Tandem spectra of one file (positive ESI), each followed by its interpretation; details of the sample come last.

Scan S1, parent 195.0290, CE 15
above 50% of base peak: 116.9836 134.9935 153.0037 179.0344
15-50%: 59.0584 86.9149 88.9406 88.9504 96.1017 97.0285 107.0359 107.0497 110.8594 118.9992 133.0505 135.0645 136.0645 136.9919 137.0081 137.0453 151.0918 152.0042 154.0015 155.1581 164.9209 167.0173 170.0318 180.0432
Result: Neutral losses: C6H6 to 116.9836. Formula: undetermined. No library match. It comes off at 1036 s.

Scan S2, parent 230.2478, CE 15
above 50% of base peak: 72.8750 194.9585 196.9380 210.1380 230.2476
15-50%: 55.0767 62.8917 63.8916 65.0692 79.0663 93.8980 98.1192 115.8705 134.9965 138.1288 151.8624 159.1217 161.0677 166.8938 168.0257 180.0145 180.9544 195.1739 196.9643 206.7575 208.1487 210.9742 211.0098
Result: Formula: undetermined. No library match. It comes off at 969 s.

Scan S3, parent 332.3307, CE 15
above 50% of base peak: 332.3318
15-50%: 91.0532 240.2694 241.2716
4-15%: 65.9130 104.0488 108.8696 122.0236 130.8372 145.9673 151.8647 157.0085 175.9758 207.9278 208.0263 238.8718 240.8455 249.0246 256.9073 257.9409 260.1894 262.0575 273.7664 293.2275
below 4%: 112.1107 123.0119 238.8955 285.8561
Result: Main product ions: 240.2694 C16H34N+, 91.0532 C7H7+. [M]+ of C23H42N; a weak lead is Benzyl-dimethyl-tetradecylammonium, CCCCCCCCCCCCCC[N+](C)(C)Cc1ccccc1 or something close to it. It comes off at 824 s.

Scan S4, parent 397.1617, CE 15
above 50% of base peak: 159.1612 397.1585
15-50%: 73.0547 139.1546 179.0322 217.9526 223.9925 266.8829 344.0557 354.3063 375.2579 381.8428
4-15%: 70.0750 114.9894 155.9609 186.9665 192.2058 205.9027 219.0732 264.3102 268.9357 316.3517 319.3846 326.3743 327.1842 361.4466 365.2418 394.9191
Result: Neutral losses: C12H20O10 to 73.0547. Formula: undetermined. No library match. It comes off at 772 s.

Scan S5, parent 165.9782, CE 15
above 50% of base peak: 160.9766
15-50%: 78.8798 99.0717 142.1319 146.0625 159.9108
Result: The ion is C7H4NS2+. Another ion of the same compound would help confirm this. Some main peaks are unassigned, so the spectrum may be mixed. It comes off at 632 s.

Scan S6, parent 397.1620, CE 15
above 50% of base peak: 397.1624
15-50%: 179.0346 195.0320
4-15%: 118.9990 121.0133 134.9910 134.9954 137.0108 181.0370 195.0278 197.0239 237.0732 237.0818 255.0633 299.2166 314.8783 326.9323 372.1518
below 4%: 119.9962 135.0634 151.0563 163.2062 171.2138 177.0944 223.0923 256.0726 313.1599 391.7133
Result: Formula: undetermined. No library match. It comes off at 1079 s.

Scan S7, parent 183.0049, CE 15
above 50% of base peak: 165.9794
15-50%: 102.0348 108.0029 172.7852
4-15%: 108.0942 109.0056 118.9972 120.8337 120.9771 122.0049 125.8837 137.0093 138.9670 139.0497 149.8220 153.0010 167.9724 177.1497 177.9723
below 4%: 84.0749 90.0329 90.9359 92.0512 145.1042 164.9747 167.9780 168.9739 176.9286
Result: Neutral losses: NH3 to 165.9794. The ion is C7H7N2S2+. A better scan would help confirm this. It comes off at 632 s.

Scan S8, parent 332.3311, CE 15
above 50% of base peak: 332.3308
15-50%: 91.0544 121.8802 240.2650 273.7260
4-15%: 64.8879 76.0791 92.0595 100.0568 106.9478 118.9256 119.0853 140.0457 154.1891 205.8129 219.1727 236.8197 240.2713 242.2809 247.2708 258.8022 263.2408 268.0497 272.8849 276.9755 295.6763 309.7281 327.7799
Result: Main product ions: 242.2809 C16H36N+, 240.2650 C16H34N+, 119.0853 C9H11+, 91.0544 C7H7+. [M]+ of C23H42N; a weak lead is Benzyl-dimethyl-tetradecylammonium, CCCCCCCCCCCCCC[N+](C)(C)Cc1ccccc1 or something close to it. It comes off at 774 s.

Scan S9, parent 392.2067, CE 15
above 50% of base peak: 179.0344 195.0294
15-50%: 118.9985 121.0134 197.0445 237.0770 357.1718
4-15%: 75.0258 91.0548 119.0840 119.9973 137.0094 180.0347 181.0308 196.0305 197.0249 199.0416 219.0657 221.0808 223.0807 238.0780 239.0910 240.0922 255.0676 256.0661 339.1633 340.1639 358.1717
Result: Neutral losses: H2O + NH3 to 357.1718. Formula: undetermined. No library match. It comes off at 1071 s.

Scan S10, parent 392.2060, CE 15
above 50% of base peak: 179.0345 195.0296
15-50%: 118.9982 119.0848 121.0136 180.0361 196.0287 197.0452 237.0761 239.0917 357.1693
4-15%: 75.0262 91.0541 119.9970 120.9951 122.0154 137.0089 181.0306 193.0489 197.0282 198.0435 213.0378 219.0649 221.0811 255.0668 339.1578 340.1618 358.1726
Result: Neutral losses: H2O + NH3 to 357.1693. Candidate ion formulas, none certain: C21H30NO6+, score 0.56. If C21H30NO6+: main product ions: 237.0761 C12H13O5+, 195.0296 C9H7O5+, 179.0345 C9H7O4+, 118.9982 C3H3O5+. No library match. It comes off at 1022 s.

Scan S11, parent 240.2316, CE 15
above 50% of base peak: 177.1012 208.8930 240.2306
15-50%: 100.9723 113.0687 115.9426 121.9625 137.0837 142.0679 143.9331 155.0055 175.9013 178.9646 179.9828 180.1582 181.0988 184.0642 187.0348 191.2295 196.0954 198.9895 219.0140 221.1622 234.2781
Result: Ion formula probably C15H30NO+. Possibly formed in the source. Some main peaks are unassigned, so the spectrum may be mixed. It comes off at 871 s.

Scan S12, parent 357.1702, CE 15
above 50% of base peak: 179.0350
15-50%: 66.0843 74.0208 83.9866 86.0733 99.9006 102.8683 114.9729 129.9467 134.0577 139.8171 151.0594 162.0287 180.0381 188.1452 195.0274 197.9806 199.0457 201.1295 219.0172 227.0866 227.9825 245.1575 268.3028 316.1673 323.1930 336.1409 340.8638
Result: Ion formula probably C21H25O5+. A better scan would help confirm this. Some main peaks are unassigned, so the spectrum may be mixed. It comes off at 1120 s.

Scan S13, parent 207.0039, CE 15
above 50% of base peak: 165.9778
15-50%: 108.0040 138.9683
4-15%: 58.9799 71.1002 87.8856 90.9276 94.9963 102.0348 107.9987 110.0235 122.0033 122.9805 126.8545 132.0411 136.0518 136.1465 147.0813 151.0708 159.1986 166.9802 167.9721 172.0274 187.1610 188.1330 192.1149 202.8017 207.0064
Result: Candidate ion formulas, none certain: C9H7N2S2+, score 0.21. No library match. It comes off at 633 s.

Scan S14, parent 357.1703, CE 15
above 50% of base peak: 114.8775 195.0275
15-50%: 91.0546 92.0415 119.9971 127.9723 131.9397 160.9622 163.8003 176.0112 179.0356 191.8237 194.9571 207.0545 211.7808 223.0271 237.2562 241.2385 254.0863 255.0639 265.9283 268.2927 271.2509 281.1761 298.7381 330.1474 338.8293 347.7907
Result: Formula: undetermined. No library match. It comes off at 947 s.

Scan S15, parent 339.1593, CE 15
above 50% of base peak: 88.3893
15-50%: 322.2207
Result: Ion formula probably C21H23O4+. Another ion of the same compound would help confirm this. Some main peaks are unassigned, so the spectrum may be mixed. It comes off at 1109 s.

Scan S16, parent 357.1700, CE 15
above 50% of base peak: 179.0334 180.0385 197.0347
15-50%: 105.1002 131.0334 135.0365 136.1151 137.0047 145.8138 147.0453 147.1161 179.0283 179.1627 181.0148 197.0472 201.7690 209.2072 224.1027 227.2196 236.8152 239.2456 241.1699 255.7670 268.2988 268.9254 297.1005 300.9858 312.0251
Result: Formula: undetermined. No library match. It comes off at 1047 s.

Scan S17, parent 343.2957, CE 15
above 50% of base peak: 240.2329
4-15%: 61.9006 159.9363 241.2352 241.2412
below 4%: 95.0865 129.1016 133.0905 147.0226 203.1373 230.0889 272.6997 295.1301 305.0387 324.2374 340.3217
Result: Ion formula probably C19H39N2O3+. Likely class: Carboxylic acids and derivatives. It comes off at 871 s.

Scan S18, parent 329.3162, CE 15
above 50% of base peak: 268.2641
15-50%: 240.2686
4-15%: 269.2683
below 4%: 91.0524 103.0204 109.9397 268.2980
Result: Fragment formulas: 268.2641 C17H34NO+, 240.2686 C16H34N+. [M+H]+ of C19H40N2O2; probably N,N-dimethyl-3-(tetradecanoylamino)propan-1-amine oxide, CCCCCCCCCCCCCC(=O)NCCC[N+](C)(C)[O-] or a near isomer. Likely class: Fatty Acyls. It comes off at 1056 s.
Chance of each structure for C19H40N2O2 [M+H]+: N,N-dimethyl-3-(tetradecanoylamino)propan-1-amine oxide, CCCCCCCCCCCCCC(=O)NCCC[N+](C)(C)[O-], p=0.79 | none of these, p=0.21

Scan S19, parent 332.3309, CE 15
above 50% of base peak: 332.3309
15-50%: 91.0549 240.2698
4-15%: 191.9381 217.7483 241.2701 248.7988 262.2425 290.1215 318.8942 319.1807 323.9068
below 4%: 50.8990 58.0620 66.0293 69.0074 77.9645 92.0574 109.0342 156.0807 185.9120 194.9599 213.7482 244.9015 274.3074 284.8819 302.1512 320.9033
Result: Fragment formulas: 240.2698 C16H34N+, 91.0549 C7H7+. [M]+ of C23H42N; a weak lead is Benzyl-dimethyl-tetradecylammonium, CCCCCCCCCCCCCC[N+](C)(C)Cc1ccccc1 or something close to it. Likely class: Benzene and substituted derivatives. It comes off at 917 s.
Chance of each structure for C23H42N [M]+: Benzyl-dimethyl-tetradecylammonium, CCCCCCCCCCCCCC[N+](C)(C)Cc1ccccc1, p=0.62 | benzyl-ethyl-methyl-tridecylazanium, CCCCCCCCCCCCC[N+](C)(CC)Cc1ccccc1, p=0.07 | none of these, p=0.31

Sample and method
Mass spectrometer: Waters SYNAPT G2-S
